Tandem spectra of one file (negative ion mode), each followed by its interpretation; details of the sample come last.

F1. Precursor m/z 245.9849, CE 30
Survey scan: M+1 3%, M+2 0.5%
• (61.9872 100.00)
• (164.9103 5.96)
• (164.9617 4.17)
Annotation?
Reads as inorganic or metal-containing ion. A better scan would help confirm this. RT 733 s.

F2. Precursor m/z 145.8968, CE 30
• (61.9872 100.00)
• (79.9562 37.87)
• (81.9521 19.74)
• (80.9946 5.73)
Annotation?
Reads as inorganic or metal-containing ion. The spectrum may be mixed. RT 736 s.

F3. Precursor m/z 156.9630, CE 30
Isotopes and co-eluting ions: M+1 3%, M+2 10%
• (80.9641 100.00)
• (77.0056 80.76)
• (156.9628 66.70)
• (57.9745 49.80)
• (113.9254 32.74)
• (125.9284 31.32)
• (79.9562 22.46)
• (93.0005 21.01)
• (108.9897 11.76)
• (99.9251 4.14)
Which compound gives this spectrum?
Reads as inorganic or metal-containing ion. RT 741 s.

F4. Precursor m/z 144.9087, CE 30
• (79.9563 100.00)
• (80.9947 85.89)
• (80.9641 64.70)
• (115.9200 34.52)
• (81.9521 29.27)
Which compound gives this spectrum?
Reads as inorganic or metal-containing ion. The spectrum may be mixed. RT 742 s.

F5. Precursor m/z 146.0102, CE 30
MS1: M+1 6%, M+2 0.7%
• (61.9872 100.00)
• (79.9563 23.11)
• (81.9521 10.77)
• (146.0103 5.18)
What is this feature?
Reads as inorganic or metal-containing ion. RT 742 s.

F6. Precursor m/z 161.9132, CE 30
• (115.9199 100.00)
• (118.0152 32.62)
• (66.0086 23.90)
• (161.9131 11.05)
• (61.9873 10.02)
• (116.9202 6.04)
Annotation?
Reads as inorganic or metal-containing ion. RT 742 s.

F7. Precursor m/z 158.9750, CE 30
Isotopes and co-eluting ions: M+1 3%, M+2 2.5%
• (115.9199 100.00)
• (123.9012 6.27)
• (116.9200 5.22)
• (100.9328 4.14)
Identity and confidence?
Reads as inorganic or metal-containing ion. RT 745 s.

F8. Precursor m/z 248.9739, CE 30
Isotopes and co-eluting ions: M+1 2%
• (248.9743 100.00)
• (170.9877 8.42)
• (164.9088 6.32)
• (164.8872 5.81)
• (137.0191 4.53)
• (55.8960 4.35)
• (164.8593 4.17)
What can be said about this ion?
Reads as inorganic or metal-containing ion. RT 749 s.

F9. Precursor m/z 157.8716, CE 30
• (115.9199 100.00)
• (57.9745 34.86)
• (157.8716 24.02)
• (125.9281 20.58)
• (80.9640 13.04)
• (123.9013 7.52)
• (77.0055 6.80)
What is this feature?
Reads as inorganic or metal-containing ion. The spectrum may be mixed. RT 750 s.

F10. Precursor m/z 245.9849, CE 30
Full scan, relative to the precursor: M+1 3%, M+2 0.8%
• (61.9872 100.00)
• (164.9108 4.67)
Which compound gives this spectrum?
Reads as inorganic or metal-containing ion. A better scan would help confirm this. RT 757 s.

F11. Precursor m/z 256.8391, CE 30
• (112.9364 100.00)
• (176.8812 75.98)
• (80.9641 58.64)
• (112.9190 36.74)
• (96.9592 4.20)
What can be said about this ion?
Reads as inorganic or metal-containing ion. RT 761 s.

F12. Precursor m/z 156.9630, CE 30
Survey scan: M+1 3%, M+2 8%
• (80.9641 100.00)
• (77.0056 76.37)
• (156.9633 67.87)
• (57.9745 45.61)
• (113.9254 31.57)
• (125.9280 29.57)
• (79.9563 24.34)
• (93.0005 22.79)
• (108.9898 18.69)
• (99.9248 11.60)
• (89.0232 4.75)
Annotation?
Reads as inorganic or metal-containing ion. RT 765 s.

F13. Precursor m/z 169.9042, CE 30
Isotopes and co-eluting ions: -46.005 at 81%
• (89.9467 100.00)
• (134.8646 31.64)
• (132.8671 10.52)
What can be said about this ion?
Reads as inorganic or metal-containing ion. RT 765 s.

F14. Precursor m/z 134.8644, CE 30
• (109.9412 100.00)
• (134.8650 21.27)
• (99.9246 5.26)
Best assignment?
Reads as inorganic or metal-containing ion. The spectrum may be mixed. RT 765 s.

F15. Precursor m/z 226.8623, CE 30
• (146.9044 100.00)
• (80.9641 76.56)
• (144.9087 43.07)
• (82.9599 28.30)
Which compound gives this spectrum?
Reads as inorganic or metal-containing ion. RT 766 s.

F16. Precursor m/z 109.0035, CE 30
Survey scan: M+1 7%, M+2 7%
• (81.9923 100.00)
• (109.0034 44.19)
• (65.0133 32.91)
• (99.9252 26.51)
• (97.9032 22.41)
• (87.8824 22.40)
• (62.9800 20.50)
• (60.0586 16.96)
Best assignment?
Losses from the precursor: HCN to 81.9923, CO2 to 65.0133. No confident formula. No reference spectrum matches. RT 767 s.

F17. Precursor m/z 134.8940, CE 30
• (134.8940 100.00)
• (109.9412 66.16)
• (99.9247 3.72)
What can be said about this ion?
Reads as inorganic or metal-containing ion. RT 768 s.

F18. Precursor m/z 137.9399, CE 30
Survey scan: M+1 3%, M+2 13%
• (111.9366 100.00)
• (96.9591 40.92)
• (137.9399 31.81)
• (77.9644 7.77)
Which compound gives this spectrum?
Reads as inorganic or metal-containing ion. RT 769 s.

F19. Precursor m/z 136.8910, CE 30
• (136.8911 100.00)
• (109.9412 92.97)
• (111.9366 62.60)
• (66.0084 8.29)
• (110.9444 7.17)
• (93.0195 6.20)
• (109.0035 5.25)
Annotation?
Reads as inorganic or metal-containing ion. RT 769 s.

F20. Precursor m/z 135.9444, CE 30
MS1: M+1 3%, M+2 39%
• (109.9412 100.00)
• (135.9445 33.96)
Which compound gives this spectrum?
Reads as inorganic or metal-containing ion. A better scan would help confirm this. RT 770 s.

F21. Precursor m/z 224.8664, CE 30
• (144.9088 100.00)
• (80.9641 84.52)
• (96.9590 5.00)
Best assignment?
Reads as inorganic or metal-containing ion. RT 772 s.

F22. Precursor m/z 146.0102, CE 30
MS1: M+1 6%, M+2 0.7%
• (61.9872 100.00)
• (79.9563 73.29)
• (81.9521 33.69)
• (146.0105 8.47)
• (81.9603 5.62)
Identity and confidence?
Reads as inorganic or metal-containing ion. RT 775 s.

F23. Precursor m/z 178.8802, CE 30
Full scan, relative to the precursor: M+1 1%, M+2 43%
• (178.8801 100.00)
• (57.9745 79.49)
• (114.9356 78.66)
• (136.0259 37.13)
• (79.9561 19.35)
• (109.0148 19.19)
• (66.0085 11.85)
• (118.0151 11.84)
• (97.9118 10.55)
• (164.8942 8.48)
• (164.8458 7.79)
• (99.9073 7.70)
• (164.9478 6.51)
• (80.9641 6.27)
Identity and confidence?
Reads as inorganic or metal-containing ion. RT 776 s.

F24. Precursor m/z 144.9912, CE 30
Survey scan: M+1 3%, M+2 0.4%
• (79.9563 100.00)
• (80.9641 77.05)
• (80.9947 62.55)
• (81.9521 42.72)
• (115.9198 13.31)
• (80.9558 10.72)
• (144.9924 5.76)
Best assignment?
Reads as inorganic or metal-containing ion. RT 776 s.

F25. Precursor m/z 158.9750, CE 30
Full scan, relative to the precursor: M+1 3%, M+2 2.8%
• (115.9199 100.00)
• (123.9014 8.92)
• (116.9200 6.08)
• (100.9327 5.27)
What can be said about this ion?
Reads as inorganic or metal-containing ion. RT 777 s.

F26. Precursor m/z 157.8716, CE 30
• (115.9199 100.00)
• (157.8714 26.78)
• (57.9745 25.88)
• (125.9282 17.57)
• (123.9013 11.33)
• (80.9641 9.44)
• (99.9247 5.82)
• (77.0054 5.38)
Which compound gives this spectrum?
Reads as inorganic or metal-containing ion. The spectrum may be mixed. RT 778 s.

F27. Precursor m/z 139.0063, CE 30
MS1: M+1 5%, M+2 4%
• (96.9591 100.00) <HO4S- (loss of C3H6)>
• (139.0063 29.39) <precursor>
• (97.9306 10.77)
• (113.9342 6.65)
• (94.9799 5.55) <CH3O3S- (loss of C2H4O)>
Annotation?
Likely formula C3H8O4S ([M-H]-, ion C3H7O4S-). RT 782 s.
Candidates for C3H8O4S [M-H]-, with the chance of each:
- propan-2-yl hydrogen sulfate, CC(C)OS(=O)(=O)O 0.24
- propyl hydrogen sulfate, CCCOS(=O)(=O)O 0.21
- 2-hydroxypropane-1-sulfonic acid, CC(O)CS(=O)(=O)O 0.05
- something else 0.50

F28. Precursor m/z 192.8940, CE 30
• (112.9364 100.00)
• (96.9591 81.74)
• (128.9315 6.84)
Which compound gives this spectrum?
Reads as inorganic or metal-containing ion. RT 783 s.

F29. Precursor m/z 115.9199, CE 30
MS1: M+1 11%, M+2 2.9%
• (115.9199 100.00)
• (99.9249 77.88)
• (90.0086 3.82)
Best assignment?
Reads as inorganic or metal-containing ion. RT 787 s.

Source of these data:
Organism or sample type: Homo sapiens
Mass spectrometer: Thermo Q Exactive Orbitrap
Run details: method: negative mode, reversed phase; treatment: normoxia (control); material: cultured cells; time: 24 h; strain: T24 bladder cancer cell line; sample source: T24 cells
Title: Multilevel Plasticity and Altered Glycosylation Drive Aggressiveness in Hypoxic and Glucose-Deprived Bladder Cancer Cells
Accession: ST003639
